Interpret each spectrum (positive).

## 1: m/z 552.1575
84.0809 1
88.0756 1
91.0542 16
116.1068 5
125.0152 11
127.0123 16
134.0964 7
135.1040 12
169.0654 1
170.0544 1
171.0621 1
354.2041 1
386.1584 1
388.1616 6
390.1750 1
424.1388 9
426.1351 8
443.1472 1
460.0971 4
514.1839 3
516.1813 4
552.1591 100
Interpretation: Precursor loses HCl to 516.1813. Low-mass fragments fit 134.0964 C9H12N+, 116.1068 C6H14NO+, 91.0542 C7H7+, 88.0756 C4H10NO+, 84.0809 C5H10N+. Possible markers: 91.0542 (benzyl or tropylium). Eluted at 321 s.

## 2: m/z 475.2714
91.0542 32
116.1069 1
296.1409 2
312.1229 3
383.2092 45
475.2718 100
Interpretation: Tentative composition C27H40ClN2O3+. Eluted at 269 s.
Annotated peaks: 475.2718 precursor | 383.2092 C20H32ClN2O3+ loss of C7H8 | 91.0542 C7H7+

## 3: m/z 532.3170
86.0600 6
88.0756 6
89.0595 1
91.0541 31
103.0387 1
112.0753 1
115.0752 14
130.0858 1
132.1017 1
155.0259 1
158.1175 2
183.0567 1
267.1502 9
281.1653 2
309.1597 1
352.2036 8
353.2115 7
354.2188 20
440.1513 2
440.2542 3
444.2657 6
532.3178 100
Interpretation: Low-mass fragments fit 158.1175 C8H16NO2+, 115.0752 C6H11O2+, 91.0541 C7H7+, 88.0756 C4H10NO+, 86.0600 C4H8NO+. Possible markers: 91.0541 (benzyl or tropylium). Tentative formulas, best first: C30H47NO5P+ 0.20. Eluted at 340 s.

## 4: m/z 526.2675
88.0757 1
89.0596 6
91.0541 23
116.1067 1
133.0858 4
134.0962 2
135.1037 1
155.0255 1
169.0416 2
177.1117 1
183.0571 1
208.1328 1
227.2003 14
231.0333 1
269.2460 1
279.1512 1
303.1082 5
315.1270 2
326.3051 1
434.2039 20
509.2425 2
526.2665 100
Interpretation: Tentative composition C30H37N3NaO4+. Eluted at 328 s.
Annotated peaks: 526.2665 precursor | 509.2425 C30H34N2NaO4+ loss of NH3 | 434.2039 C23H29N3NaO4+ loss of C7H8 | 227.2003 C14H27O2+ | 208.1328 C12H18NO2+ | 134.0962 C9H12N+ | 116.1067 C6H14NO+ | 91.0541 C7H7+ | 88.0757 C4H10NO+

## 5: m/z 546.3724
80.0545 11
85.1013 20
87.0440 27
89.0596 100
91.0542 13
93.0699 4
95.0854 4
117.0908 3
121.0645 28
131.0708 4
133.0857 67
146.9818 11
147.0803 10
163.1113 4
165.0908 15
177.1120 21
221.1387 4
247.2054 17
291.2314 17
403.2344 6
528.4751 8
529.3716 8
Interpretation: Low-mass fragments fit 133.0857 C6H13O3+, 121.0645 C8H9O+, 91.0542 C7H7+, 89.0596 C4H9O2+, 87.0440 C4H7O2+, 85.1013 C6H13+. Possible markers: 133.0857 (polyethylene glycol unit), 89.0596 (polyethylene glycol unit). Tentative formulas, best first: C27H52N3O8+ 0.10. Eluted at 327 s.

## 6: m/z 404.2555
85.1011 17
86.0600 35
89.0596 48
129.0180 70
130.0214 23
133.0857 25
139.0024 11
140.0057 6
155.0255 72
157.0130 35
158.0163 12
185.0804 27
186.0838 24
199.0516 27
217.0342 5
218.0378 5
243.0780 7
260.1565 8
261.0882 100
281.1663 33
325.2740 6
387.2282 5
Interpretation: The ion is C21H39ClNO4+. This scan alone may not settle the call. Eluted at 356 s.
Annotated peaks: 387.2282 C21H36ClO4+ loss of NH3 | 325.2740 C20H37O3+ loss of CH2ClNO | 261.0882 C12H18ClO4+ loss of C9H21N | 199.0516 C10H12ClO2+ | 185.0804 C9H13O4+ | 155.0255 C8H8ClO+ | 129.0180 C5H5O4+ | 85.1011 C6H13+

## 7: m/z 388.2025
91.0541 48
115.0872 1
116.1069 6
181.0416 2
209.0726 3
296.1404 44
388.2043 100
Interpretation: Low-mass fragments fit 116.1069 C6H14NO+, 91.0541 C7H7+. Possible markers: 91.0541 (benzyl or tropylium). Tentative formulas, best first: C22H31NO3P+ 0.27; C23H31ClNO2+ 0.09. Eluted at 259 s.

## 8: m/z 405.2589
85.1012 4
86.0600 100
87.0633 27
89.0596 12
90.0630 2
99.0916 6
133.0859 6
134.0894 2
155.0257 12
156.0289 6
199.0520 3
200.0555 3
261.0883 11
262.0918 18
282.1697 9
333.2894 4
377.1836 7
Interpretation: Tentative composition C21H39ClNO4+. The selected precursor is its M+1 isotope peak. Eluted at 353 s.

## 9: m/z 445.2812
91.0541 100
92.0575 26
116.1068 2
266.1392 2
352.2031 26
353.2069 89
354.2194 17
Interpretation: Precursor loses C3H9NO2 to 354.2194. Tentative formulas, best first: C22H42N2O5P+ 0.58. If right, neutral C22H41N2O5P, [M+H]+. Assuming C22H42N2O5P+: peaks explained: 354.2194 C19H33NO3P+, 352.2031 C19H31NO3P+, 91.0541 C7H7+. Eluted at 304 s.

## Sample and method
Species: Homo sapiens
MS platform: Q Exactive
Preparation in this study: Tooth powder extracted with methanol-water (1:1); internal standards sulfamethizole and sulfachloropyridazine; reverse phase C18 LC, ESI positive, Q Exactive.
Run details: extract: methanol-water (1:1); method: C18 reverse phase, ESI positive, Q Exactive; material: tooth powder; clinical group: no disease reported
Title: phase2 1000 teeth
MassIVE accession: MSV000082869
